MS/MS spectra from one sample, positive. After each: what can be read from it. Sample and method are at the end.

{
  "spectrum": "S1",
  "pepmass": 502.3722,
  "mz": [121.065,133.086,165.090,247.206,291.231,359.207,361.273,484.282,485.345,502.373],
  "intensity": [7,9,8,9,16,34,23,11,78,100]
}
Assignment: Ion C27H52NO7+, likely [M+NH4]+ of C27H48O7; structure open. Class: Benzene and substituted derivatives. Estimated probability 0.89. Eluted at 83 s.
Peaks:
502.373 C27H52NO7+ precursor
485.345 C27H49O7+ loss of NH3
359.207 C18H31O7+
247.206 C17H27O+
165.090 C10H13O2+
121.065 C8H9O+
Candidates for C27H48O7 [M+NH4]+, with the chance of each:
CCCCCCC(C)(C)c1ccc(OCCOCCOCCOCCOCCOCCO)cc1 0.13
CCCCCCCCCc1ccc(OCCOCCOCCOCCOCCOCCO)cc1 0.12
other 0.75

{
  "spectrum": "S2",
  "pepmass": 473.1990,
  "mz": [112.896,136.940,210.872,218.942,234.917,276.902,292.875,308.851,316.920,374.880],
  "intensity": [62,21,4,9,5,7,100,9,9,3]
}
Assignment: Best ion formula, uncertain: C20H34NaO11+. This ion alone may not settle the call. Much of the strong signal is not assigned to this ion. Eluted at 23 s.

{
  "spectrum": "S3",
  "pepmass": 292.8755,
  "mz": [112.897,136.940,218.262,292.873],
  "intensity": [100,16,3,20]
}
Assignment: Reads as salt cluster ion (C2H6O6ClPNaK2+). Estimated probability 0.95. Eluted at 27 s.

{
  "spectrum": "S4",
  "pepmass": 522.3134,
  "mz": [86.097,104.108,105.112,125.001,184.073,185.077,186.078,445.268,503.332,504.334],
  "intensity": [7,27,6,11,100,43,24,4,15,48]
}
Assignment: Ion C25H49NO8P+, likely [M+H]+ of C25H48NO8P; structure open. Eluted at 84 s.

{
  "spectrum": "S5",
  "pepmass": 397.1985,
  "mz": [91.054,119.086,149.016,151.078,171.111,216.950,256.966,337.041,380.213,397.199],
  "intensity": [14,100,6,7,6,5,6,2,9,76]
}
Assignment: Composition C24H29O5+; not identified further. This scan alone may not settle the call. Estimated probability 0.94. Eluted at 35 s.
Peaks:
397.199 C24H29O5+ precursor
119.086 C9H11+
91.054 C7H7+
Candidates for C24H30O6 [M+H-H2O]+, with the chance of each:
Dimethyldibenzylidene sorbitol, Cc1ccc(C2OC3COC(c4ccc(C)c(C)c4)OC3C(C(O)CO)O2)cc1C 0.17
Cc1ccc(C)c(C2OC3COC(c4cc(C)ccc4C)OC3C(C(O)CO)O2)c1 0.06
other 0.77

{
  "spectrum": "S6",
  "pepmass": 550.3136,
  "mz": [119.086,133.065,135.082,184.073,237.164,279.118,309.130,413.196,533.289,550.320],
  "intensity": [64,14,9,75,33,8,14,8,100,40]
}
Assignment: Formula candidates: C25H48N3O8S+ (91% of fragment height). Mass differences fit NH3 to 533.289. Small ions: 119.086 C9H11+. Eluted at 107 s.

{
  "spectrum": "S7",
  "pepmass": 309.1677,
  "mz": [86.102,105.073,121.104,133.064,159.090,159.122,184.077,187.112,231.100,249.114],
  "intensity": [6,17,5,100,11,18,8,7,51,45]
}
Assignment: Ion C17H25O5+, likely [M+H]+ of C17H24O5; structure open. Estimated probability 0.82. Eluted at 78 s.
Peaks:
249.114 C14H17O4+ loss of C3H8O
231.100 C14H15O3+ loss of C3H10O2
187.112 C13H15O+
133.064 C9H9O+

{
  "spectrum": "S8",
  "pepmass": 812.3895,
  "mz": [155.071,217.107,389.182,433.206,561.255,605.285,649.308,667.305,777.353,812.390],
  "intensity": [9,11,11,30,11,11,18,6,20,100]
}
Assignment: Best ion formula, uncertain: C36H62NO19+. Estimated probability 0.90. Eluted at 21 s.
Peaks:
812.390 C36H62NO19+ precursor
777.353 C36H57O18+ loss of H2O + NH3
649.308 C30H49O15+
561.255 C26H41O13+
433.206 C20H33O10+
389.182 C18H29O9+
217.107 C10H17O5+
155.071 C8H11O3+

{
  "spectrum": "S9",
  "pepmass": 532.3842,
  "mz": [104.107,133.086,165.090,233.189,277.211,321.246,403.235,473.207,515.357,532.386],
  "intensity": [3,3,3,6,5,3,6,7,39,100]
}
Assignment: Ion C28H54NO8+, likely [M+NH4]+ of C28H50O8; structure open. This scan alone may not settle the call. Estimated probability 0.72. Eluted at 74 s.
Peaks:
532.386 C28H54NO8+ precursor
515.357 C28H51O8+ loss of NH3
233.189 C16H25O+
165.090 C10H13O2+
Candidates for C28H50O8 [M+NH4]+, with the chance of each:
CC(C)(C)CC(C)(C)c1ccc(OCCOCCOCCOCCOCCOCCOCCO)cc1 0.47
CCCCCC(C)(C)c1ccc(OCCOCCOCCOCCOCCOCCOCCO)cc1 0.03
CCCCCCCCc1ccc(OCCOCCOCCOCCOCCOCCOCCO)cc1 0.03
other 0.47

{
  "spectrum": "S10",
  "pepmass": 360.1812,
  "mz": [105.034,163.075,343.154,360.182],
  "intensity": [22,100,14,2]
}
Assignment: [M+NH4]+ of C20H22O5; a weak lead is Di(propylene glycol) dibenzoate, CC(COCC(C)OC(=O)c1ccccc1)OC(=O)c1ccccc1 or something close to it. Estimated probability 0.58. Eluted at 58 s.
Peaks:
360.182 C20H26NO5+ precursor
343.154 C20H23O5+ loss of NH3
163.075 C10H11O2+
105.034 C7H5O+
Candidates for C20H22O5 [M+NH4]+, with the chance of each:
Di(propylene glycol) dibenzoate, CC(COCC(C)OC(=O)c1ccccc1)OC(=O)c1ccccc1 0.40
3-(3-benzoyloxypropoxy)propyl benzoate, O=C(OCCCOCCCOC(=O)c1ccccc1)c1ccccc1 0.08
2-(2-benzoyloxypropoxy)propyl benzoate, CC(COC(=O)c1ccccc1)OCC(C)OC(=O)c1ccccc1 0.04
2-(1-benzoyloxypropan-2-yloxy)propyl benzoate, CC(COC(=O)c1ccccc1)OC(C)COC(=O)c1ccccc1 0.03
other 0.45

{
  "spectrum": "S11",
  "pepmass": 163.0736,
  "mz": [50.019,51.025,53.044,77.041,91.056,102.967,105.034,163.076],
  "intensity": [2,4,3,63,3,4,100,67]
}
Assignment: Best ion formula, uncertain: C10H11O2+. Possibly formed in the source. Estimated probability 0.81. Eluted at 57 s.
Peaks:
163.076 C10H11O2+ precursor
105.034 C7H5O+ loss of C3H6O

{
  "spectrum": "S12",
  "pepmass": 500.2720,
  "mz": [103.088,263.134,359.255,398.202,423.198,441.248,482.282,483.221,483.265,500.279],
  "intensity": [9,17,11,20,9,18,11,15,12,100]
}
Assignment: Best ion formula, uncertain: C25H43NO7P+. This scan alone may not settle the call. Eluted at 69 s.

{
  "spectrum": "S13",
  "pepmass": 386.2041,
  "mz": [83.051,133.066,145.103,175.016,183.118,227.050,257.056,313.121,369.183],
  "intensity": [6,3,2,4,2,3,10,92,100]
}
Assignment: Best ion formula, uncertain: C19H33NO5P+. Estimated probability 0.57. Eluted at 50 s.
Peaks:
369.183 C19H30O5P+ loss of NH3
313.121 C15H22O5P+ loss of C4H11N
257.056 C11H14O5P+
175.016 C6H8O4P+

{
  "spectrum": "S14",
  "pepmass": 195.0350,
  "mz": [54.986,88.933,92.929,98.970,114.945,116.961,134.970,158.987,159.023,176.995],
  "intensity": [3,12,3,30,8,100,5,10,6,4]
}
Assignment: Reads as inorganic or metal-containing ion. Estimated probability 0.80. Eluted at 15 s.

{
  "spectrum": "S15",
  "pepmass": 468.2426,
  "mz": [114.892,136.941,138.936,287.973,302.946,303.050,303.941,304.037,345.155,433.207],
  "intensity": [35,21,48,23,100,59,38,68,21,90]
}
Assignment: Best ion formula, uncertain: C20H38NO11+. This scan alone may not settle the call. Much of the strong signal is not assigned to this ion. Eluted at 22 s.

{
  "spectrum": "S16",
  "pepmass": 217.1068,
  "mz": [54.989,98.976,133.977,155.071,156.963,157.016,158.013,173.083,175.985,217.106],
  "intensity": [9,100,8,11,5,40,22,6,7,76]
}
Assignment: Best ion formula, uncertain: C10H17O5+. This spectrum alone may not be enough to confirm it. Much of the strong signal is not assigned to this ion. Eluted at 11 s.

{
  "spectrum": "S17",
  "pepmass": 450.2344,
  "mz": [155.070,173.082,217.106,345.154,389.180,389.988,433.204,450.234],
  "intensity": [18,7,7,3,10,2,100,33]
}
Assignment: Likely 1,4,7,14,17,20-hexaoxacyclohexacosane-8,13,21,26-tetrone, O=C1CCCCC(=O)OCCOCCOC(=O)CCCCC(=O)OCCOCCO1 (C20H32O10, [M+NH4]+). Class: Carboxylic acids and derivatives. Estimated probability 0.74. Eluted at 25 s.
Peaks:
450.234 C20H36NO10+ precursor
433.204 C20H33O10+ loss of NH3
389.180 C18H29O9+ loss of C2H7NO
217.106 C10H17O5+
173.082 C8H13O4+
155.070 C8H11O3+
Candidates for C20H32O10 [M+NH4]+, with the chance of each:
1,4,7,14,17,20-hexaoxacyclohexacosane-8,13,21,26-tetrone, O=C1CCCCC(=O)OCCOCCOC(=O)CCCCC(=O)OCCOCCO1 0.74
other 0.26

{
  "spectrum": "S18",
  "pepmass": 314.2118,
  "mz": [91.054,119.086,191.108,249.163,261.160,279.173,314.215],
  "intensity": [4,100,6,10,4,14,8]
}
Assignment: Ion C20H28NO2+, likely [M+NH4]+ of C20H24O2; structure open. Estimated probability 0.79. Eluted at 78 s.
Peaks:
314.215 C20H28NO2+ precursor
279.173 C20H23O+ loss of H2O + NH3
249.163 C19H21+ loss of CH7NO2
119.086 C9H11+

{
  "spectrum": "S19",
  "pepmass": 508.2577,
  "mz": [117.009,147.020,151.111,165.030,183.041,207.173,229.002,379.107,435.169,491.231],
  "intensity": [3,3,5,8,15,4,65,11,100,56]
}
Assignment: Best ion formula, uncertain: C23H44NO7P2+. Estimated probability 0.57. Eluted at 109 s.
Peaks:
491.231 C23H41O7P2+ loss of NH3
435.169 C19H33O7P2+ loss of C4H11N
379.107 C15H25O7P2+
229.002 C5H11O6P2+
207.173 C14H23O+
165.030 C5H10O4P+
151.111 C10H15O+

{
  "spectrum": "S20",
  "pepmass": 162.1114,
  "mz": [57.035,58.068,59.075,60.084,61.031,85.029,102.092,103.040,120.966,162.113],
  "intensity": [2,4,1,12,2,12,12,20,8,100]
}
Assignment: Composition C7H16NO3+; not identified further. This scan alone may not settle the call. Estimated probability 0.96. Eluted at 22 s.
Peaks:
162.113 C7H16NO3+ precursor
103.040 C4H7O3+ loss of C3H9N
102.092 C5H12NO+ loss of C2H4O2
85.029 C4H5O2+ loss of C3H11NO

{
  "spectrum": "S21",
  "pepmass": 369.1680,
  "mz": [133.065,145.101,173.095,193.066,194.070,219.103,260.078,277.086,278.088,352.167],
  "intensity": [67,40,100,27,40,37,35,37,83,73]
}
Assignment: Small ions: 145.101 C11H13+. Eluted at 58 s.

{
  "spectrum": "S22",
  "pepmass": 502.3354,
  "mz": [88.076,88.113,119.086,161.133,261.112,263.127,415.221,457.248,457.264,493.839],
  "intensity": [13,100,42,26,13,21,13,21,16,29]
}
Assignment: Best ion formula, uncertain: C22H44N7O6+. This spectrum alone may not be enough to confirm it. Eluted at 65 s.

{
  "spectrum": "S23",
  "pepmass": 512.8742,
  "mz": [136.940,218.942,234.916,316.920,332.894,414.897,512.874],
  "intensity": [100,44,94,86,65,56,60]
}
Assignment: Reads as inorganic or metal-containing ion. Estimated probability 0.80. Eluted at 25 s.

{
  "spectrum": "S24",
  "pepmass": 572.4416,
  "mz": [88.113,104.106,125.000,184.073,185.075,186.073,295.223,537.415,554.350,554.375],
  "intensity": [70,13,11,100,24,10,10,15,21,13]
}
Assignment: Small ions: 104.106 C5H14NO+, 88.113 C5H14N+. Eluted at 89 s.

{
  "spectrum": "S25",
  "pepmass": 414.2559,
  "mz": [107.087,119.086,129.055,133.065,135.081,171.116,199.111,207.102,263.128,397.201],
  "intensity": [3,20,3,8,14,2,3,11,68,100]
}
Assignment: Small ions: 135.081 C9H11O+, 119.086 C9H11+. Eluted at 69 s.

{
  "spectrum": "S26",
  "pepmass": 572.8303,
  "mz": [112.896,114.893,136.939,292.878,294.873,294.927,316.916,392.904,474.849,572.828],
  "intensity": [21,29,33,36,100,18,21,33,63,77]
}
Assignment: Reads as inorganic or metal-containing ion. Estimated probability 0.80. Eluted at 25 s.

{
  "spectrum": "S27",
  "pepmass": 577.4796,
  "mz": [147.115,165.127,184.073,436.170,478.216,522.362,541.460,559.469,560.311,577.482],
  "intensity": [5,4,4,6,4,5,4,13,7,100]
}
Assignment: Best ion formula, uncertain: C36H65O5+. Eluted at 108 s.

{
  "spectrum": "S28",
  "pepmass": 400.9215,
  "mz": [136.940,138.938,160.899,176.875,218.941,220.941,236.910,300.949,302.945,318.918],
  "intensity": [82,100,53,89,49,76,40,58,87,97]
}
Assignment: Reads as inorganic or metal-containing ion. Estimated probability 0.80. Eluted at 28 s.

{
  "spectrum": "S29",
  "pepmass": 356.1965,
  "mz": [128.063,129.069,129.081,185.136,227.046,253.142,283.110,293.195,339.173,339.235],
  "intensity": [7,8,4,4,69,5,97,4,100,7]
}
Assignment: Formula candidates: C18H31NO4P+ (62% of fragment height). Mass differences fit NH3 to 339.173. Eluted at 65 s.

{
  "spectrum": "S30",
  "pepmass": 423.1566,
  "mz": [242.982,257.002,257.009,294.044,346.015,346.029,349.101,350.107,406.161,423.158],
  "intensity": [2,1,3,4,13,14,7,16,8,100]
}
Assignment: Best ion formula, uncertain: C23H28KO5+. This ion alone may not settle the call. Eluted at 60 s.

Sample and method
Sample origin: Homo sapiens
Study design: Plasma lipidomics of patients with metabolic syndrome across several clinic visits, compared with control subjects. Pooled plasma, experiment pools and lipid standards serve as quality controls.
Clinical group: control
Material: plasma
Study: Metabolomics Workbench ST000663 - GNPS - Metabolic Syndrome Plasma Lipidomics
